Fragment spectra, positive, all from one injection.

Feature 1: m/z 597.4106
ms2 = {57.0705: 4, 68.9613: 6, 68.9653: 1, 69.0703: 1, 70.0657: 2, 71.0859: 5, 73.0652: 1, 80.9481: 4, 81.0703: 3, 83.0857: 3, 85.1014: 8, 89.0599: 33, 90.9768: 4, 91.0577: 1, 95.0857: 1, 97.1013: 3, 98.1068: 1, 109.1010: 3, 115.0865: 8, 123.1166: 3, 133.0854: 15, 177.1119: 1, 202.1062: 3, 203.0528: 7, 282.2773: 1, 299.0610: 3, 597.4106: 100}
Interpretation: Ion formula probably C35H58NaO6+. Elutes at 425 s.
Peaks: 597.4106 = C35H58NaO6+ (precursor); 203.0528 = C6H12NaO6+; 109.1010 = C8H13+; 97.1013 = C7H13+; 95.0857 = C7H11+; 85.1014 = C6H13+; 83.0857 = C6H11+; 81.0703 = C6H9+; 71.0859 = C5H11+; 57.0705 = C4H9+
Candidates for C35H58O6 [M+Na]+, with the chance of each: Clerosterol glucoside, C=C(C)C(CC)CCC(C)C1CCC2C3CC=C4CC(OC5OC(CO)C(O)C(O)C5O)CCC4(C)C3CCC12C, p=15%; other, p=85%

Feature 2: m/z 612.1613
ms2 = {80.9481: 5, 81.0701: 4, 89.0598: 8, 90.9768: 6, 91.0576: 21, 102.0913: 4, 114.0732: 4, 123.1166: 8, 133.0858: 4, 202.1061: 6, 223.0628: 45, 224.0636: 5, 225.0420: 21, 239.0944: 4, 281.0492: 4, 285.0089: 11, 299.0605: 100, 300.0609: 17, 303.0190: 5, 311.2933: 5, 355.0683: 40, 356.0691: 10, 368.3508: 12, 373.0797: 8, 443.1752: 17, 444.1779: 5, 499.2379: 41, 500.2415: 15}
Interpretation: Likely siloxane background ion. Elutes at 423 s.

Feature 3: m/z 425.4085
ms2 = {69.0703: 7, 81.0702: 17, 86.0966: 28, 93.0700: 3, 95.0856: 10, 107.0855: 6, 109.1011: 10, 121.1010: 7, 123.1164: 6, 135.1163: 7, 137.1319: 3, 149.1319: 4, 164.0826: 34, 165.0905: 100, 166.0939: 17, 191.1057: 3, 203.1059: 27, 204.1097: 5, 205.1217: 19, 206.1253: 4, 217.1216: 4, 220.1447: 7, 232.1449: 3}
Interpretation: Candidate ion formulas, none certain: C26H53N2O2+ (score 0.69, explains 84%). If right, neutral C26H52N2O2, [M+H]+. If C26H53N2O2+: fragment formulas: 165.0905 C10H13O2+, 135.1163 C10H15+, 109.1011 C8H13+, 107.0855 C8H11+, 95.0856 C7H11+, 86.0966 C5H12N+, 81.0702 C6H9+, 69.0703 C5H9+. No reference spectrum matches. Elutes at 421 s.

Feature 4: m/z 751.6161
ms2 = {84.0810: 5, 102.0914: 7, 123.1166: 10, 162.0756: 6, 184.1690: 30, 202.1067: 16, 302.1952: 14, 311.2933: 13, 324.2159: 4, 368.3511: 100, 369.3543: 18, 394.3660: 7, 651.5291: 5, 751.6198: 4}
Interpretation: By mass alone: 102.0914 C5H12NO+, 84.0810 C5H10N+. Candidate ion formulas, none certain: C44H83N2O7+ (score 0.25, explains 81%). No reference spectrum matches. Elutes at 420 s.

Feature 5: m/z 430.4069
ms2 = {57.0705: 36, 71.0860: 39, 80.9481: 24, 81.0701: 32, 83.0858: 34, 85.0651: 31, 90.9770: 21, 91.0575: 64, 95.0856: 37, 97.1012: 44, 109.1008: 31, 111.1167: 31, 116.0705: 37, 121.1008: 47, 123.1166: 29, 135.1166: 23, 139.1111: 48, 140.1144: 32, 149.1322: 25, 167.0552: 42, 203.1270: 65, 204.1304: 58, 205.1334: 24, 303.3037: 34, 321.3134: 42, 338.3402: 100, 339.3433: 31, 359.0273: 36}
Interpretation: By mass alone: 149.1322 C11H17+, 135.1166 C10H15+, 116.0705 C5H10NO2+, 111.1167 C8H15+, 109.1008 C8H13+, 97.1012 C7H13+, 95.0856 C7H11+, 85.0651 C5H9O+, 83.0858 C6H11+, 81.0701 C6H9+, 71.0860 C5H11+. No confident formula. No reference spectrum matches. Elutes at 425 s.

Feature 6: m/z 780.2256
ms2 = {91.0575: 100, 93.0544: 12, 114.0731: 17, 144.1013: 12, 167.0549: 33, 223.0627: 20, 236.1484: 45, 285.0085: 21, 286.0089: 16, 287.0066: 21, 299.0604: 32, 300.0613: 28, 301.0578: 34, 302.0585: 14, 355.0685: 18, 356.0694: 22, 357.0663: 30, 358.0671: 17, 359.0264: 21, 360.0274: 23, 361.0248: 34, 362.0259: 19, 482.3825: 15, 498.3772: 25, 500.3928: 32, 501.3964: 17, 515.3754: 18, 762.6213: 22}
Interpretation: By mass alone: 93.0544 C3H9O3+. No confident formula. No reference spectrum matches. Elutes at 421 s.

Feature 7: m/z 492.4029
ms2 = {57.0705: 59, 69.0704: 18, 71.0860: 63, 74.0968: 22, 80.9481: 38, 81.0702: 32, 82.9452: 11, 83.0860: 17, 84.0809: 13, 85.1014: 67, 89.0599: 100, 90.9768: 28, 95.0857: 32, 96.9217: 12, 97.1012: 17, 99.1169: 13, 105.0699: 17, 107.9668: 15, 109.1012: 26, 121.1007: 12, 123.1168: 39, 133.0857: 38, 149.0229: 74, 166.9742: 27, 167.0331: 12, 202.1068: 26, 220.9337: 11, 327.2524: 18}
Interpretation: Ion formula probably C30H54NO4+. This spectrum alone may not be enough to confirm it. Elutes at 424 s.
Peaks: 327.2524 = C19H35O4+; 202.1068 = C9H16NO4+; 167.0331 = C8H7O4+; 149.0229 = C8H5O3+; 109.1012 = C8H13+; 105.0699 = C8H9+; 99.1169 = C7H15+; 97.1012 = C7H13+; 95.0857 = C7H11+; 85.1014 = C6H13+; 83.0860 = C6H11+; 81.0702 = C6H9+; 71.0860 = C5H11+; 69.0704 = C5H9+; 57.0705 = C4H9+

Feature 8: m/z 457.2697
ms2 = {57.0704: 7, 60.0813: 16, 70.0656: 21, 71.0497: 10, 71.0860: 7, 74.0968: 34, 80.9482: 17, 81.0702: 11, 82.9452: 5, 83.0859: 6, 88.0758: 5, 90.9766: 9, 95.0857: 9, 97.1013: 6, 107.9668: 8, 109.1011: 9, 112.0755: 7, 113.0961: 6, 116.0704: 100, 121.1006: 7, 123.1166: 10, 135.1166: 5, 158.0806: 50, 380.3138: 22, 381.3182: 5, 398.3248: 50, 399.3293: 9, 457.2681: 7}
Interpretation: By mass alone: 135.1166 C10H15+, 116.0704 C5H10NO2+, 113.0961 C7H13O+, 112.0755 C6H10NO+, 109.1011 C8H13+, 97.1013 C7H13+, 95.0857 C7H11+, 88.0758 C4H10NO+, 83.0859 C6H11+, 81.0702 C6H9+, 74.0968 C4H12N+, 71.0860 C5H11+, 71.0497 C4H7O+, 70.0656 C4H8N+, 60.0813 C3H10N+, 57.0704 C4H9+. Possible markers: 70.0656 (proline immonium). No confident formula. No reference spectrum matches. Elutes at 422 s.

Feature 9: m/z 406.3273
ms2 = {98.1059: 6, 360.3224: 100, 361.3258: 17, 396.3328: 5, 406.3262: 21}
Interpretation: Ion formula probably C23H45NNaO3+. This scan alone may not settle the call. Elutes at 419 s.
Peaks: 406.3262 = C23H45NNaO3+ (precursor); 360.3224 = C22H43NNaO+ loss of CH2O2
Candidates for C23H45NO3 [M+Na]+, with the chance of each: Serinolamide A, CCCCCCCCCCCCCC=CCCC(=O)N(C)C(CO)COC, p=19%; 11-(dodecanoylamino)undecanoic acid, CCCCCCCCCCCC(=O)NCCCCCCCCCCC(=O)O, p=3%; other, p=78%

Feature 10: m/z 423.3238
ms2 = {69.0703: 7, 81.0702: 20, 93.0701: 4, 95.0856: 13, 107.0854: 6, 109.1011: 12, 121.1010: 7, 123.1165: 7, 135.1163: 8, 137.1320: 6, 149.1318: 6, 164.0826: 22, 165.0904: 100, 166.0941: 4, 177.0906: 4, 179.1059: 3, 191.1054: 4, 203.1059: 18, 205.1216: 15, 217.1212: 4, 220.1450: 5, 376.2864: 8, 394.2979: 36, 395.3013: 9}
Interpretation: Ion formula probably C29H43O2+. Likely class: Prenol lipids. Elutes at 419 s.
Peaks: 205.1216 = C13H17O2+; 203.1059 = C13H15O2+; 165.0904 = C10H13O2+; 164.0826 = C10H12O2+•; 149.1318 = C11H17+; 137.1320 = C10H17+; 135.1163 = C10H15+; 109.1011 = C8H13+; 107.0854 = C8H11+; 95.0856 = C7H11+; 81.0702 = C6H9+; 69.0703 = C5H9+
Candidates, with the chance of each: Vatiquinone, CC(C)=CCCC(C)=CCCC(C)=CCCC(C)(O)CCC1=C(C)C(=O)C(C)=C(C)C1=O as [M+H-H2O]+, p=7%; CC(C=CC1C(C)CCCC1(C)C)=CC=CC1(C)CCc2c(C)c(O)c(C)c(C)c2O1 as [M+H]+, p=6%; CC(C)=CCCC(C)=CCCC(C)=CC=CC1(C)CCc2c(C)c(O)c(C)c(C)c2O1 as [M+H]+ (in silico), p=4%; other, p=83%

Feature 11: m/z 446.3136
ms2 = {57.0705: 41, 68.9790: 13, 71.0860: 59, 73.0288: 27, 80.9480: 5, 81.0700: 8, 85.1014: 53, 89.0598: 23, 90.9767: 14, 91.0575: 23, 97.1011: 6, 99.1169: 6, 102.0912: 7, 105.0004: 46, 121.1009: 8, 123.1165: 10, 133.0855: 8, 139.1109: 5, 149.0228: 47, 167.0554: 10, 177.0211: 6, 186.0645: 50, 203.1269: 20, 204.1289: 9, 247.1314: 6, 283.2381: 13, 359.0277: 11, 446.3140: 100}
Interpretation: By mass alone: 133.0855 C6H13O3+, 102.0912 C5H12NO+, 99.1169 C7H15+, 97.1011 C7H13+, 89.0598 C4H9O2+, 85.1014 C6H13+, 81.0700 C6H9+, 73.0288 C3H5O2+, 71.0860 C5H11+. Possible markers: 89.0598 (polyethylene glycol unit). No confident formula. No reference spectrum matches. Elutes at 419 s.

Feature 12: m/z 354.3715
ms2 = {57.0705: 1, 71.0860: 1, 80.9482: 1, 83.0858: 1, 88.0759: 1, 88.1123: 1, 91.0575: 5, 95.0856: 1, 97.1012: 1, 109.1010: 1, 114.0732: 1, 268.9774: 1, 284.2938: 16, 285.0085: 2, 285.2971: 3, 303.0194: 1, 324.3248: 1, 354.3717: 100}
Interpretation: [M+H]+ of C23H47NO; probably amylamine-C18:0, CCCCCCCCCCCCCCCCCC(=O)NCCCCC or a near isomer. Elutes at 426 s.
Peaks: 354.3717 = C23H48NO+ (precursor); 284.2938 = C18H38NO+ loss of C5H10; 95.0856 = C7H11+; 88.0759 = C4H10NO+; 71.0860 = C5H11+
Candidates for C23H47NO [M+H]+, with the chance of each: CCCCCCCCCCCCCCCCCC(=O)NCC(C)CC (in silico), p=11%; amylamine-C18:0, CCCCCCCCCCCCCCCCCC(=O)NCCCCC, p=3%; other, p=86%

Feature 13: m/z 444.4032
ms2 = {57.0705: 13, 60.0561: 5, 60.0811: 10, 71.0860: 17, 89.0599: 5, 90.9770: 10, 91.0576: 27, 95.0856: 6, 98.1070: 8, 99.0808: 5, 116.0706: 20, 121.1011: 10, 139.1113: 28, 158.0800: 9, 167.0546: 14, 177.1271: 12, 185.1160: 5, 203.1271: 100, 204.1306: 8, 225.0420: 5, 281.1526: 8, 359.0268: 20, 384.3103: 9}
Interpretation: C26H54NO4+; most likely C26H50O4 as [M+NH4]+. No structure assigned. Likely class: Fatty Acyls. Elutes at 426 s.
Peaks: 203.1271 = C10H19O4+; 177.1271 = C12H17O+; 139.1113 = C9H15O+; 99.0808 = C6H11O+; 95.0856 = C7H11+; 71.0860 = C5H11+; 57.0705 = C4H9+
Candidates for C26H50O4 [M+NH4]+, with the chance of each: Dioctyl sebacate, CCCCCCCCOC(=O)CCCCCCCCC(=O)OCCCCCCCC, p=34%; bis(6-methylheptyl) decanedioate, CC(C)CCCCCOC(=O)CCCCCCCCC(=O)OCCCCCC(C)C, p=5%; 10-O-octan-2-yl 1-O-octyl decanedioate, CCCCCCCCOC(=O)CCCCCCCCC(=O)OC(C)CCCCCC, p=5%; dioctan-3-yl decanedioate, CCCCCC(CC)OC(=O)CCCCCCCCC(=O)OC(CC)CCCCC, p=4%; 1-O-decyl 10-O-hexan-2-yl decanedioate, CCCCCCCCCCOC(=O)CCCCCCCCC(=O)OC(C)CCCC, p=3%; other, p=49%

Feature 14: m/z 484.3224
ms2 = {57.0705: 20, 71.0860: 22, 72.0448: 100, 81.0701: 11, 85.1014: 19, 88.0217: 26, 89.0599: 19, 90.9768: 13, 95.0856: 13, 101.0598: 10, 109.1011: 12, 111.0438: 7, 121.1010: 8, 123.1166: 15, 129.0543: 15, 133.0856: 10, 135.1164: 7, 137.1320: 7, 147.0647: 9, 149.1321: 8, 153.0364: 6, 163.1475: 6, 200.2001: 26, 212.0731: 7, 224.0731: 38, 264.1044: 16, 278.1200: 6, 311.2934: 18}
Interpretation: By mass alone: 163.1475 C12H19+, 149.1321 C11H17+, 137.1320 C10H17+, 135.1164 C10H15+, 133.0856 C6H13O3+, 129.0543 C6H9O3+, 111.0438 C6H7O2+, 109.1011 C8H13+, 101.0598 C5H9O2+, 95.0856 C7H11+, 89.0599 C4H9O2+, 85.1014 C6H13+, 81.0701 C6H9+, 72.0448 C3H6NO+, 71.0860 C5H11+. Possible markers: 89.0599 (polyethylene glycol unit). No confident formula. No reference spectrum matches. Elutes at 418 s.

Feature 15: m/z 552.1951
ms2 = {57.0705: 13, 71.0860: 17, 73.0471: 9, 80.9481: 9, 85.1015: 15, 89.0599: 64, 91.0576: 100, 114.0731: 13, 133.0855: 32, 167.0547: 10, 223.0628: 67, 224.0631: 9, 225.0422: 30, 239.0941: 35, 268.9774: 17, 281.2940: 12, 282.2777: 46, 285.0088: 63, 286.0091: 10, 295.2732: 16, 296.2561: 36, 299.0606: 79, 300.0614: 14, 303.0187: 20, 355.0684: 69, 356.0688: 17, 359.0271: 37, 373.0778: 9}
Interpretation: By mass alone: 133.0855 C6H13O3+, 89.0599 C4H9O2+, 85.1015 C6H13+, 71.0860 C5H11+. Possible markers: 133.0855 (polyethylene glycol unit), 89.0599 (polyethylene glycol unit). No confident formula. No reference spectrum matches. Elutes at 423 s.

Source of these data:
Mass spectrometer: Q Exactive Plus
Run details: run type: pooled QC
Study: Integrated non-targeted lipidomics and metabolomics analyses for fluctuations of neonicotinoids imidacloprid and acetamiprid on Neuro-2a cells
